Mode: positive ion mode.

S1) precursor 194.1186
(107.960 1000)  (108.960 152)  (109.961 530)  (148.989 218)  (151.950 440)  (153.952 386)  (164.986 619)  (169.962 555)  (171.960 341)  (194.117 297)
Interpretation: Reads as inorganic or metal-containing ion. Eluted at 4.2 min.

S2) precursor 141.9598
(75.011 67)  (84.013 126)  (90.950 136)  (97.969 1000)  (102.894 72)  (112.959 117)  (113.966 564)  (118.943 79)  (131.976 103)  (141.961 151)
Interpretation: Reads as inorganic or metal-containing ion. Eluted at 4.2 min.

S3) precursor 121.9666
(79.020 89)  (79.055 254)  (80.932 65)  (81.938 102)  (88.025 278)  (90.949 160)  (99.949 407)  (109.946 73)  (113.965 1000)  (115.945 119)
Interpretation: Reads as inorganic or metal-containing ion. Eluted at 4.0 min.

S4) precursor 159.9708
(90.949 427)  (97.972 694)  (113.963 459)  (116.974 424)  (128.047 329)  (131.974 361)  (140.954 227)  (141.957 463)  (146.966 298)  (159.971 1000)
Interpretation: Reads as inorganic or metal-containing ion. Eluted at 4.2 min.

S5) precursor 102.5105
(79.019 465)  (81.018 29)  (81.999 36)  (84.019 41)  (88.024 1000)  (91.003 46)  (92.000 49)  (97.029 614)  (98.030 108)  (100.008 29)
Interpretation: No formula scored well. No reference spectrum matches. Eluted at 4.2 min.

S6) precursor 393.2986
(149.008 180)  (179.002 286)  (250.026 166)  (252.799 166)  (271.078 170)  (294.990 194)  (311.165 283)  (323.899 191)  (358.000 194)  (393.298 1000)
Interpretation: Best ion formula, uncertain: C22H42NaO4+. Another ion of the same compound would help confirm this. Much of the strong signal is not assigned to this ion. Eluted at 4.1 min.

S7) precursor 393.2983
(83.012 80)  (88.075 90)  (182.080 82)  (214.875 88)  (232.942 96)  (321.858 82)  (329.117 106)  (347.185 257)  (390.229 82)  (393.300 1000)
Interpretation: Best ion formula, uncertain: C22H42NaO4+. Another ion of the same compound would help confirm this. Eluted at 4.2 min.

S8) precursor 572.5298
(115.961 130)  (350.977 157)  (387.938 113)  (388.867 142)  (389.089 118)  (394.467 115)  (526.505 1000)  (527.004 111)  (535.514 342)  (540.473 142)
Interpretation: Reads as inorganic or metal-containing ion. Eluted at 4.2 min.

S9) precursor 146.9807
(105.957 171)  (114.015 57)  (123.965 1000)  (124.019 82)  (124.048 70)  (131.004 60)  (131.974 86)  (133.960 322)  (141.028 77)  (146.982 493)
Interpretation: Reads as inorganic or metal-containing ion. Eluted at 4.0 min.

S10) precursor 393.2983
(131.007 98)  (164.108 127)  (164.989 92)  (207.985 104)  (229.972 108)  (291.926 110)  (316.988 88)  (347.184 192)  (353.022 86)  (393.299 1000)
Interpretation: Best ion formula, uncertain: C22H42NaO4+. Another ion of the same compound would help confirm this. Eluted at 4.1 min.

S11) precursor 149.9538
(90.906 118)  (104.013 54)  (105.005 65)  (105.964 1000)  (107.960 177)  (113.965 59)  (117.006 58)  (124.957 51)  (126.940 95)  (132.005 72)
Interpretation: Reads as inorganic or metal-containing ion. Eluted at 4.2 min.

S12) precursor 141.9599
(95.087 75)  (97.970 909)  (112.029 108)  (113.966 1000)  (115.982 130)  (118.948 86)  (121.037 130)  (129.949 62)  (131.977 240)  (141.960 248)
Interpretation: Reads as inorganic or metal-containing ion. Eluted at 4.2 min.

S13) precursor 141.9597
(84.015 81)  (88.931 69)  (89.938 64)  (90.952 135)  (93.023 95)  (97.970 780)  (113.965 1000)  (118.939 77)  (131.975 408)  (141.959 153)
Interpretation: Reads as inorganic or metal-containing ion. Eluted at 4.1 min.

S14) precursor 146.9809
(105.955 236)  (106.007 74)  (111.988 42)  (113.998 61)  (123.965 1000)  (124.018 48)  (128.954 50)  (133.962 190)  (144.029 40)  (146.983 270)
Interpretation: Reads as inorganic or metal-containing ion. Eluted at 4.1 min.

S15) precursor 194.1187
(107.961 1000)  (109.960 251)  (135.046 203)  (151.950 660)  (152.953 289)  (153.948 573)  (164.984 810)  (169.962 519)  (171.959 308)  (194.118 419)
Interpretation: Reads as inorganic or metal-containing ion. Eluted at 4.2 min.

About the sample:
Mass spectrometer: maXis 4G
Run type: blank
Dataset: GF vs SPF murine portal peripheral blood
